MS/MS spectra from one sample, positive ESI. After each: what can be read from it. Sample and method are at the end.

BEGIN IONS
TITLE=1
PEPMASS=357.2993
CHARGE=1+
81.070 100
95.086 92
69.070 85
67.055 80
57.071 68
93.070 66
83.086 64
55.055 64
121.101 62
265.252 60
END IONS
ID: By mass alone: 121.101 C9H13+, 95.086 C7H11+, 93.070 C7H9+, 83.086 C6H11+, 81.070 C6H9+, 69.070 C5H9+, 67.055 C5H7+, 57.071 C4H9+, 55.055 C4H7+. tR 188 s.

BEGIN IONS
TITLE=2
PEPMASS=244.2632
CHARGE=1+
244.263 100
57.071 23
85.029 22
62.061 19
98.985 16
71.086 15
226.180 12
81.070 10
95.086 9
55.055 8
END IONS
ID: Tentative composition C15H34NO+. tR 194 s.

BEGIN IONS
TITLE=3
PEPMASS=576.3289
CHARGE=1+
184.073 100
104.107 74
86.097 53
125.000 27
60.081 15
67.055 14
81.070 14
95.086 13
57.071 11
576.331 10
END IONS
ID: Ion C28H51NO9P+, likely [M+H]+ of C28H50NO9P; structure open. Likely class: Glycerophospholipids. tR 198 s.
Annotated peaks: 57.071 = C4H9+; 60.081 = C3H10N+; 67.055 = C5H7+; 81.070 = C6H9+; 86.097 = C5H12N+; 95.086 = C7H11+; 104.107 = C5H14NO+; 125.000 = C2H6O4P+; 184.073 = C5H15NO4P+; 576.331 = C28H51NO9P+ (precursor)

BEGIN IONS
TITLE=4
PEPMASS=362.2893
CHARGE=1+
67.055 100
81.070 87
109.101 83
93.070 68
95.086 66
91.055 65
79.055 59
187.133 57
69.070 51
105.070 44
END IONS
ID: A weak lead: FA 18:1;O3 methyl ester, C19H36O5, [M+NH4]+. tR 200 s.
Annotated peaks: 67.055 = C5H7+; 69.070 = C5H9+; 79.055 = C6H7+; 81.070 = C6H9+; 91.055 = C7H7+; 93.070 = C7H9+; 95.086 = C7H11+; 105.070 = C8H9+; 109.101 = C8H13+; 187.133 = C10H19O3+

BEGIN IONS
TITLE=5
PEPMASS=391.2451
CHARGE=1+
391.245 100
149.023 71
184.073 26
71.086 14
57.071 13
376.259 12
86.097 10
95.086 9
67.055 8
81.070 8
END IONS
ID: By mass alone: 95.086 C7H11+, 86.097 C5H12N+, 81.070 C6H9+, 71.086 C5H11+, 67.055 C5H7+, 57.071 C4H9+. tR 201 s.

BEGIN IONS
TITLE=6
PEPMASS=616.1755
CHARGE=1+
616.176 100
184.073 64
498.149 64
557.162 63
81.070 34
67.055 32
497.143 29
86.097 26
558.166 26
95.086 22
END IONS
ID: By mass alone: 95.086 C7H11+, 86.097 C5H12N+, 81.070 C6H9+, 67.055 C5H7+. tR 210 s.

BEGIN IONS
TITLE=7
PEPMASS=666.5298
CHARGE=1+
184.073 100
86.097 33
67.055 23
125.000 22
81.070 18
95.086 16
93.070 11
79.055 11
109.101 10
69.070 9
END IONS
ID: By mass alone: 109.101 C8H13+, 95.086 C7H11+, 93.070 C7H9+, 86.097 C5H12N+, 81.070 C6H9+, 79.055 C6H7+, 69.070 C5H9+, 67.055 C5H7+. tR 210 s.

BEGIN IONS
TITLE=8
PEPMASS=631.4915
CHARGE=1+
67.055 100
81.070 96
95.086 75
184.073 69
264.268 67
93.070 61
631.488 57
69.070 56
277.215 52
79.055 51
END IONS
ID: By mass alone: 95.086 C7H11+, 93.070 C7H9+, 81.070 C6H9+, 79.055 C6H7+, 69.070 C5H9+, 67.055 C5H7+. tR 221 s.

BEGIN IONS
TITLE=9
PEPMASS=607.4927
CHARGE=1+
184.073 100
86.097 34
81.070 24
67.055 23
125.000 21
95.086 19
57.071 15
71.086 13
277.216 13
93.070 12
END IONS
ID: By mass alone: 95.086 C7H11+, 93.070 C7H9+, 86.097 C5H12N+, 81.070 C6H9+, 71.086 C5H11+, 67.055 C5H7+, 57.071 C4H9+. tR 225 s.

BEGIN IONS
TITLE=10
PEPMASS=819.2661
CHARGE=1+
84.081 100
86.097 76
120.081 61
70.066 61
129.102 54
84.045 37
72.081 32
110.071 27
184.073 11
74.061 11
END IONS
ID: By mass alone: 120.081 C8H10N+, 110.071 C5H8N3+, 86.097 C5H12N+, 84.081 C5H10N+, 84.045 C4H6NO+, 74.061 C3H8NO+, 72.081 C4H10N+, 70.066 C4H8N+. Often a marker: 120.081 (phenylalanine immonium), 110.071 (histidine immonium), 84.081 (lysine or pipecolate immonium); isomers are possible. tR 352 s.

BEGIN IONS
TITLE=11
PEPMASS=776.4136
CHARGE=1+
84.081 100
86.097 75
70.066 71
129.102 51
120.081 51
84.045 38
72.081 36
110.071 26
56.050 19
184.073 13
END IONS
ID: By mass alone: 120.081 C8H10N+, 110.071 C5H8N3+, 86.097 C5H12N+, 84.081 C5H10N+, 84.045 C4H6NO+, 72.081 C4H10N+, 70.066 C4H8N+, 56.050 C3H6N+. Often a marker: 120.081 (phenylalanine immonium), 110.071 (histidine immonium), 84.081 (lysine or pipecolate immonium); isomers are possible. tR 353 s.

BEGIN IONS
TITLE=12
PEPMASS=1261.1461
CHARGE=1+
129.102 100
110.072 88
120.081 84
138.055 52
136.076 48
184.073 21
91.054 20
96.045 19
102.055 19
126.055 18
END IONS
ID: By mass alone: 126.055 C6H8NO2+, 120.081 C8H10N+, 110.072 C5H8N3+, 102.055 C4H8NO2+, 96.045 C5H6NO+, 91.054 C7H7+. Often a marker: 120.081 (phenylalanine immonium), 110.072 (histidine immonium), 91.054 (benzyl or tropylium); isomers are possible. tR 353 s.

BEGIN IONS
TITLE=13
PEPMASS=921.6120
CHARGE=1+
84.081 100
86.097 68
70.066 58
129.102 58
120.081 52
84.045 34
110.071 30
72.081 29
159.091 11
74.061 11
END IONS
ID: By mass alone: 159.091 C10H11N2+, 120.081 C8H10N+, 110.071 C5H8N3+, 86.097 C5H12N+, 84.081 C5H10N+, 84.045 C4H6NO+, 74.061 C3H8NO+, 72.081 C4H10N+, 70.066 C4H8N+. Often a marker: 120.081 (phenylalanine immonium), 110.071 (histidine immonium), 84.081 (lysine or pipecolate immonium); isomers are possible. tR 354 s.

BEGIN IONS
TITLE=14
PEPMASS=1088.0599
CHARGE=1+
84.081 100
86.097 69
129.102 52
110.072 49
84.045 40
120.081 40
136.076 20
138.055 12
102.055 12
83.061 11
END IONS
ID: By mass alone: 120.081 C8H10N+, 110.072 C5H8N3+, 102.055 C4H8NO2+, 86.097 C5H12N+, 84.081 C5H10N+, 84.045 C4H6NO+, 83.061 C4H7N2+. Often a marker: 120.081 (phenylalanine immonium), 110.072 (histidine immonium), 84.081 (lysine or pipecolate immonium); isomers are possible. tR 356 s.

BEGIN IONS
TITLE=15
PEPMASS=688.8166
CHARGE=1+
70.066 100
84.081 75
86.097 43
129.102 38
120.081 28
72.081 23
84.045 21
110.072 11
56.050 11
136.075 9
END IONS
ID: By mass alone: 120.081 C8H10N+, 110.072 C5H8N3+, 86.097 C5H12N+, 84.081 C5H10N+, 84.045 C4H6NO+, 72.081 C4H10N+, 70.066 C4H8N+, 56.050 C3H6N+. Often a marker: 120.081 (phenylalanine immonium), 84.081 (lysine or pipecolate immonium), 84.045 (glutamate or glutamine fragment); isomers are possible. tR 357 s.

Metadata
Organism or sample type: Mus musculus
Instrument: Q Exactive
Latitude and longitude as deposited: 35.19 N, 97.44 W
Material: heart slices
Method: C8 column, positive mode, Q Exactive
Extract: methanol-water (1:1)
Treatment: carnitine
Dataset: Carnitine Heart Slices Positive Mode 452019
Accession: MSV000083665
